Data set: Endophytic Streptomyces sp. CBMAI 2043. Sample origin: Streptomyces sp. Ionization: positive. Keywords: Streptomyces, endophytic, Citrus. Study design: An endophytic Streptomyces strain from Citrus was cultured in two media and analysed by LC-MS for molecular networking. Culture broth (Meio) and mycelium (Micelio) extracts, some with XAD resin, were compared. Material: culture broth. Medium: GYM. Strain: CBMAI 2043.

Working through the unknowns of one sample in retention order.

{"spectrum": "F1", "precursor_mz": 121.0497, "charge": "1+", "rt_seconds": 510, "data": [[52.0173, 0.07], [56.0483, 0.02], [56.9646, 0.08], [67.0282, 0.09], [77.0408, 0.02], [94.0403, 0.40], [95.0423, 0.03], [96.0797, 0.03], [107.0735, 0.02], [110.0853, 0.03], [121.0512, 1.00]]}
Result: Likely formula C5H4N4 ([M+H]+, ion C5H5N4+). This spectrum alone may not be enough to confirm it.
Peak assignments: 52.0173 C3H2N+ (C2H3N3 lost); 67.0282 C3H3N2+ (C2H2N2 lost); 94.0403 C4H4N3+ (HCN lost); 121.0512 C5H5N4+ (precursor)
Candidates for C5H4N4 [M+H]+, with the chance of each: Purine, c1ncc2nc[nH]c2n1, p=51%; not listed, p=49%

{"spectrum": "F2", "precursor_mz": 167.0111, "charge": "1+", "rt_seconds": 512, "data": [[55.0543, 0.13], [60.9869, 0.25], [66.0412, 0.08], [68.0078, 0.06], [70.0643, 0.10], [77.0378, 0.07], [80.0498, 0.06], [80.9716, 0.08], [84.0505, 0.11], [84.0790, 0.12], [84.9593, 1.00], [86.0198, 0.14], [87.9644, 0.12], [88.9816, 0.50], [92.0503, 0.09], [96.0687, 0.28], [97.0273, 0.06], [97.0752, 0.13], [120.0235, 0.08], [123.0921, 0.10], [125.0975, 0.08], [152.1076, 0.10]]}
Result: Reads as inorganic or metal-containing ion. This scan alone may not settle the call.

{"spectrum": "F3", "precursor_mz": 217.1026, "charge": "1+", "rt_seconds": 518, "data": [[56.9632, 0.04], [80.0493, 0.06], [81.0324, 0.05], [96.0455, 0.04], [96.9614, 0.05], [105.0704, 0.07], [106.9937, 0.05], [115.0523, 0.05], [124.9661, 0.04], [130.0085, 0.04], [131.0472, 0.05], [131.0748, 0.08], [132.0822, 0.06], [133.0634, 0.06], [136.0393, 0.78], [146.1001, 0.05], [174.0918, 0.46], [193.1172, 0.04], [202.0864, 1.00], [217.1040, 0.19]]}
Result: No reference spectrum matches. Formula: undetermined.

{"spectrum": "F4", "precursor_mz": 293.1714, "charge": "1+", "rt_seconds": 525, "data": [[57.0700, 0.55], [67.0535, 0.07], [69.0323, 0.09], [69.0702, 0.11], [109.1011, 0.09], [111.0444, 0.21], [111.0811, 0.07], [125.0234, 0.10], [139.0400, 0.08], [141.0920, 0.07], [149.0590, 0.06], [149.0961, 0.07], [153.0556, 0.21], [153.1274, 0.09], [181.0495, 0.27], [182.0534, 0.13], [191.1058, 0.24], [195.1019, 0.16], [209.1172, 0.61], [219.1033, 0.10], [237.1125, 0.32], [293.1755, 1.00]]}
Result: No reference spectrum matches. Formula candidates: C17H25O4+ (score 0.43, explains 68%). Losses from the precursor: C4H8 to 237.1125. Small ions: 153.1274 C10H17O+, 111.0444 C6H7O2+, 109.1011 C8H13+, 69.0702 C5H9+, 57.0700 C4H9+.

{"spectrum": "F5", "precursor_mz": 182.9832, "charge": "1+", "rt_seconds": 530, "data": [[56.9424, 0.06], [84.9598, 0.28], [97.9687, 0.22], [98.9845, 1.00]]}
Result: Reads as inorganic or metal-containing ion.

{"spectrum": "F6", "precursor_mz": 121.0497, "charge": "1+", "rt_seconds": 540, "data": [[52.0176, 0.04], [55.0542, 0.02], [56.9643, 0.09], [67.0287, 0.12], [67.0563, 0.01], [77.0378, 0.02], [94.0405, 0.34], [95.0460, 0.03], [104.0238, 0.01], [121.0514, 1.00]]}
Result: Tentatively Purine, c1ncc2nc[nH]c2n1 (C5H4N4, [M+H]+).
Peak assignments: 52.0176 C3H2N+ (C2H3N3 lost); 67.0287 C3H3N2+ (C2H2N2 lost); 94.0405 C4H4N3+ (HCN lost); 121.0514 C5H5N4+ (precursor)
Candidates for C5H4N4 [M+H]+, with the chance of each: Purine, c1ncc2nc[nH]c2n1, p=70%; 2,4,7,8-tetrazabicyclo[4.2.1]nona-1(8),2,4,6(9)-tetraene, C1=NC=Nc2cc1[nH]n2, p=3%; not listed, p=27%

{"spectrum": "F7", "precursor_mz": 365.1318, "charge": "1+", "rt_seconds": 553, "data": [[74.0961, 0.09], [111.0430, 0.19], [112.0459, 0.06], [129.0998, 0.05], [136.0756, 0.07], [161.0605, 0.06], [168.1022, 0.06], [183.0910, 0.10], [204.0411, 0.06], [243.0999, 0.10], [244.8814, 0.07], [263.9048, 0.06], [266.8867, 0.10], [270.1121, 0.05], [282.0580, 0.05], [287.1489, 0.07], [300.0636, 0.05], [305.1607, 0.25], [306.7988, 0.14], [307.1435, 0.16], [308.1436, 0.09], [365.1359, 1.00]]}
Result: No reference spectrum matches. Formula: undetermined. Small ions: 168.1022 C9H14NO2+, 136.0756 C8H10NO+, 74.0961 C4H12N+.

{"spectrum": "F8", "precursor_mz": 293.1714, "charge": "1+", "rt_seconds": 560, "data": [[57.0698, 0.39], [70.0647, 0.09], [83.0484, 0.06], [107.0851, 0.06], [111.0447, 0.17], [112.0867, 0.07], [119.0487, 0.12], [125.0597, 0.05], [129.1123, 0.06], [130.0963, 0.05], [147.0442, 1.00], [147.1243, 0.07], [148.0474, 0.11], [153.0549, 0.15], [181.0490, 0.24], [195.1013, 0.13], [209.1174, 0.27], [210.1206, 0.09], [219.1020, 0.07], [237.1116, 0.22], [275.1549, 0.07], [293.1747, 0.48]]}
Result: Likely formula C17H24O4 ([M+H]+, ion C17H25O4+).
Peak assignments: 57.0698 C4H9+; 83.0484 C5H7O+; 107.0851 C8H11+; 111.0447 C6H7O2+; 119.0487 C8H7O+; 125.0597 C7H9O2+; 147.0442 C9H7O2+; 153.0549 C8H9O3+; 181.0490 C9H9O4+; 195.1013 C11H15O3+ (C6H10O lost); 209.1174 C12H17O3+ (C5H8O lost); 219.1020 C13H15O3+ (C4H10O lost); 237.1116 C13H17O4+ (C4H8 lost); 293.1747 C17H25O4+ (precursor)

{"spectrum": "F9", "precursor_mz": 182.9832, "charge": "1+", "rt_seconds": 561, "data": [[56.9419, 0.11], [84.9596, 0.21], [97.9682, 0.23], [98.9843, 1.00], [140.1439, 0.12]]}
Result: Reads as inorganic or metal-containing ion.

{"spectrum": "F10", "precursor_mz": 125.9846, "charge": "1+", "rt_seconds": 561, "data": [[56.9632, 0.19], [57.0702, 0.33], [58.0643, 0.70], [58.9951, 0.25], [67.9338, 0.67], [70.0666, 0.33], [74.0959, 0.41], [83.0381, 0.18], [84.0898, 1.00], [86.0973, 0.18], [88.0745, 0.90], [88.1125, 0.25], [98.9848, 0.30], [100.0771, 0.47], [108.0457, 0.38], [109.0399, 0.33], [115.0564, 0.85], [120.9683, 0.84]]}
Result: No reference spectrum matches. Formula: undetermined.

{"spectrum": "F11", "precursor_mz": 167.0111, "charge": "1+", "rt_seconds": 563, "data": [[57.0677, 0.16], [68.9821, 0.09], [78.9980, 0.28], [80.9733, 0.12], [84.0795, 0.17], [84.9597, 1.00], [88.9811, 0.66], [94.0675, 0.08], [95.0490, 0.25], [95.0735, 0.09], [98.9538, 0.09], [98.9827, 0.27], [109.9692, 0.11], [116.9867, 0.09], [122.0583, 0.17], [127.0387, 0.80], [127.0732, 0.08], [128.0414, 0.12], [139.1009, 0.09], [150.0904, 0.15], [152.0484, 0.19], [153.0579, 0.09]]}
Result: Reads as inorganic or metal-containing ion. This scan alone may not settle the call.

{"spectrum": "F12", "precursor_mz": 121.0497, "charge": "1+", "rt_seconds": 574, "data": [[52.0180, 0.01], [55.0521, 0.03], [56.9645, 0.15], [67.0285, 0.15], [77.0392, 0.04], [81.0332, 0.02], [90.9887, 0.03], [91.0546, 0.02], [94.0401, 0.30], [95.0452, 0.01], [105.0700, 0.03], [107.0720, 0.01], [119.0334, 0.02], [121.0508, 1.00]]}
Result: Likely formula C5H4N4 ([M+H]+, ion C5H5N4+). This scan alone may not settle the call.
Peak assignments: 52.0180 C3H2N+ (C2H3N3 lost); 67.0285 C3H3N2+ (C2H2N2 lost); 94.0401 C4H4N3+ (HCN lost); 121.0508 C5H5N4+ (precursor)
Candidates for C5H4N4 [M+H]+, with the chance of each: Purine, c1ncc2nc[nH]c2n1, p=34%; 1H-pyrrolo[2,3-d]imidazol-5-imine, N=C1C=c2[nH]cnc2=N1, p=5%; 2-(1H-azirin-2-yl)-1,3,5-triazine, C1=C(c2ncncn2)N1, p=4%; 2,4,7,8-tetrazabicyclo[4.2.1]nona-1(8),2,4,6(9)-tetraene, C1=NC=Nc2cc1[nH]n2, p=3%; not listed, p=54%

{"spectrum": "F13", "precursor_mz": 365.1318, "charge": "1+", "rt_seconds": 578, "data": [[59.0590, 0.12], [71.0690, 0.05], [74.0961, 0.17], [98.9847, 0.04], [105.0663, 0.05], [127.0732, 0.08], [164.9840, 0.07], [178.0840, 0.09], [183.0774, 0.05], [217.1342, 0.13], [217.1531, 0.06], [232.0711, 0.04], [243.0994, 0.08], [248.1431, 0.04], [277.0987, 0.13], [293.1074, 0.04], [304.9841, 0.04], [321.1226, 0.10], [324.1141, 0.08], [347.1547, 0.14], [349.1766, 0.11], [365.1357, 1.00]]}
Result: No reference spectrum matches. Formula: undetermined. Small ions: 105.0663 C3H9N2O2+, 74.0961 C4H12N+.

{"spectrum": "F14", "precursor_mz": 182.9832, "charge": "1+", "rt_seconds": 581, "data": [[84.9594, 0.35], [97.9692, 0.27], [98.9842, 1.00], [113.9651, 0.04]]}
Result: Reads as inorganic or metal-containing ion.

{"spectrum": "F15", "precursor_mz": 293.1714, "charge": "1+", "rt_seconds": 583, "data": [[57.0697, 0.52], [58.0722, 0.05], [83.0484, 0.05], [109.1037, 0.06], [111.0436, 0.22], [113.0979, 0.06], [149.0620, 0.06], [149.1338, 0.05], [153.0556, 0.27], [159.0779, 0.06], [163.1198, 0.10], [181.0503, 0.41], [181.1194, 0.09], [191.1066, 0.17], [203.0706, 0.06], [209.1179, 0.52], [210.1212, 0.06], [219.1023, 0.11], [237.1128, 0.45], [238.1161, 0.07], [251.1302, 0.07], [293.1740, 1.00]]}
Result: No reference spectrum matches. Formula candidates: C17H25O4+ (score 0.39, explains 44%). Small ions: 111.0436 C6H7O2+, 57.0697 C4H9+.

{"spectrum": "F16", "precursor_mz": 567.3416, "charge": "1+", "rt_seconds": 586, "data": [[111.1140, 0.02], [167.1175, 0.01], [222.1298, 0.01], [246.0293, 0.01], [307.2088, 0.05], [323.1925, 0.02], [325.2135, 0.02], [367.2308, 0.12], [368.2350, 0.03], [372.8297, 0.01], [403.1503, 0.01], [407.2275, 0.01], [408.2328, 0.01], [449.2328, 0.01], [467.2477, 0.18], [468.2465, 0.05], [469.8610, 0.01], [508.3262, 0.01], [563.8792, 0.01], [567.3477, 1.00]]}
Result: Tentatively CC(=O)N(O)CCCCCNC(=O)CCC(=O)NCCCCCNC(=O)CCC(=O)N(O)CCCCCN or a related isomer (C25H48N6O7, [M+Na]+).
Peak assignments: 167.1175 C9H15N2O+; 307.2088 C11H27N6O4+; 323.1925 C12H27N4O6+; 325.2135 C20H30NaO2+; 467.2477 C20H36N4NaO7+; 567.3477 C25H48N6NaO7+ (precursor)
Candidates for C25H48N6O7 [M+Na]+, with the chance of each: CC(=O)NCCCCCNC(=O)CCC(=O)N(O)CCCCCNC(=O)CCC(=O)N(O)CCCCCN, p=20%; CC(=O)N(O)CCCCCNC(=O)CCC(=O)NCCCCCNC(=O)CCC(=O)N(O)CCCCCN, p=11%; CC(=O)N(O)CCCCCNC(=O)CCC(=O)N(O)CCCCCNC(=O)CCC(=O)NCCCCCN, p=10%; not listed, p=59%

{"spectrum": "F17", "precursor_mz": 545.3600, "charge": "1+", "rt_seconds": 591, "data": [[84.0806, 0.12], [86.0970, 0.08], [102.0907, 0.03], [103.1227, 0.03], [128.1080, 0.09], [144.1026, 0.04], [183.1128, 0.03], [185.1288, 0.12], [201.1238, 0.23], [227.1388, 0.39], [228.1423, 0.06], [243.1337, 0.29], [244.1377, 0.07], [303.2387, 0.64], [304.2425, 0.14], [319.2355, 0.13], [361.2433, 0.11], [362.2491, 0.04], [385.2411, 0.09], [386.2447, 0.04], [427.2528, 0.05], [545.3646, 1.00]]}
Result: Tentatively CC(=O)N(O)CCCCCNC(=O)CCC(=O)NCCCCCNC(=O)CCC(=O)N(O)CCCCCN or a related isomer (C25H48N6O7, [M+H]+).
Peak assignments: 84.0806 C5H10N+; 86.0970 C5H12N+; 102.0907 C5H12NO+; 103.1227 C5H15N2+; 144.1026 C7H14NO2+; 183.1128 C9H15N2O2+; 185.1288 C9H17N2O2+; 201.1238 C9H17N2O3+; 227.1388 C11H19N2O3+; 243.1337 C11H19N2O4+; 303.2387 C14H31N4O3+; 361.2433 C16H33N4O5+; 385.2411 C13H33N6O7+; 545.3646 C25H49N6O7+ (precursor)
Candidates for C25H48N6O7 [M+H]+, with the chance of each: CC(=O)N(O)CCCCCNC(=O)CCC(=O)N(O)CCCCCNC(=O)CCC(=O)NCCCCCN, p=15%; CC(=O)NCCCCCNC(=O)CCC(=O)N(O)CCCCCNC(=O)CCC(=O)N(O)CCCCCN, p=8%; CC(=O)N(O)CCCCCNC(=O)CCC(=O)NCCCCCNC(=O)CCC(=O)N(O)CCCCCN, p=5%; not listed, p=72%

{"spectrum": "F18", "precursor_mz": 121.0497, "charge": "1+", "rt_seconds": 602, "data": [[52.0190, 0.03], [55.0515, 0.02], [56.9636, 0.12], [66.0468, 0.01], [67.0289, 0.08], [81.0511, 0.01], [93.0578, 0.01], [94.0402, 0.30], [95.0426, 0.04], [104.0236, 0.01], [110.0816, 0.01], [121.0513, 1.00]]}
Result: [M+H]+ of C5H4N4, probably Purine, c1ncc2nc[nH]c2n1. This scan alone may not settle the call.
Peak assignments: 52.0190 C3H2N+ (C2H3N3 lost); 67.0289 C3H3N2+ (C2H2N2 lost); 94.0402 C4H4N3+ (HCN lost); 121.0513 C5H5N4+ (precursor)
Candidates for C5H4N4 [M+H]+, with the chance of each: Purine, c1ncc2nc[nH]c2n1, p=80%; not listed, p=20%

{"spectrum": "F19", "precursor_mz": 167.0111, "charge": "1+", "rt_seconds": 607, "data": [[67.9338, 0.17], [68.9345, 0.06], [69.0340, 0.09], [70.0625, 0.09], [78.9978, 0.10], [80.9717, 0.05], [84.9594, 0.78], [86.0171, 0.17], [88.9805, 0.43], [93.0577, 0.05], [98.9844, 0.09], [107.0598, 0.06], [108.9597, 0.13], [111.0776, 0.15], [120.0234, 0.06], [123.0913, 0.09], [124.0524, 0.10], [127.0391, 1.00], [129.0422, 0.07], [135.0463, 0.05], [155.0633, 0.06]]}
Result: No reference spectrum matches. Formula: undetermined. Small ions: 69.0340 C4H5O+.

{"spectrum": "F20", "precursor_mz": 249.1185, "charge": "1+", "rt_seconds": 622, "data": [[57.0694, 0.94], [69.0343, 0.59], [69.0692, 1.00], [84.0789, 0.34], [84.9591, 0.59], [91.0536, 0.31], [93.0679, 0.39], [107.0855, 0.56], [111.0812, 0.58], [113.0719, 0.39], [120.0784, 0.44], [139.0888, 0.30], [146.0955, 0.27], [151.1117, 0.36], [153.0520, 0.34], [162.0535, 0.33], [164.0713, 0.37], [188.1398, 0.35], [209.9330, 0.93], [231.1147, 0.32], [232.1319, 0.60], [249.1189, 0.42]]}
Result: Ion formula C11H18N2NaO3+; adduct and structure open. This ion alone may not settle the call.

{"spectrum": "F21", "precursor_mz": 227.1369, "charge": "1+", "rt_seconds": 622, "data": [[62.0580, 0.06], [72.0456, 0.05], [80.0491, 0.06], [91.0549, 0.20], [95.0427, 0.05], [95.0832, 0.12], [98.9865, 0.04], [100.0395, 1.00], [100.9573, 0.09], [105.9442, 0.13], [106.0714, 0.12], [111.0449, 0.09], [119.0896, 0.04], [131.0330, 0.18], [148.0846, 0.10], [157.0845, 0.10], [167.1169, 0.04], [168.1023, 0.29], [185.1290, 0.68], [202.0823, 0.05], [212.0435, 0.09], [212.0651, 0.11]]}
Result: Likely formula C11H18N2O3 ([M+H]+, ion C11H19N2O3+).
Peak assignments: 80.0491 C5H6N+; 91.0549 C7H7+; 100.0395 C4H6NO2+; 111.0449 C6H7O2+; 167.1169 C9H15N2O+ (C2H4O2 lost); 168.1023 C9H14NO2+ (C2H5NO lost); 185.1290 C9H17N2O2+ (C2H2O lost)

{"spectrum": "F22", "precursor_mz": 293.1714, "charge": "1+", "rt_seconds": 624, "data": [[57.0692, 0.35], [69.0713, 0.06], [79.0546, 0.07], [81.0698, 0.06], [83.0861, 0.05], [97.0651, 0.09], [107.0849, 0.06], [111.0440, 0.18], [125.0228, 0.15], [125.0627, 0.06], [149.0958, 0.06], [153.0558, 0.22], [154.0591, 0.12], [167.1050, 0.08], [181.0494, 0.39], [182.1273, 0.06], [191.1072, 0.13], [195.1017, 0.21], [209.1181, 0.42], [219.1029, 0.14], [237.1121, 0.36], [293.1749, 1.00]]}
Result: Tentative composition C17H25O4+. This scan alone may not settle the call.
Peak assignments: 57.0692 C4H9+; 79.0546 C6H7+; 81.0698 C6H9+; 83.0861 C6H11+; 97.0651 C6H9O+; 107.0849 C8H11+; 111.0440 C6H7O2+; 125.0228 C6H5O3+; 149.0958 C10H13O+; 181.0494 C9H9O4+; 191.1072 C12H15O2+; 195.1017 C11H15O3+ (C6H10O lost); 237.1121 C13H17O4+ (C4H8 lost); 293.1749 C17H25O4+ (precursor)
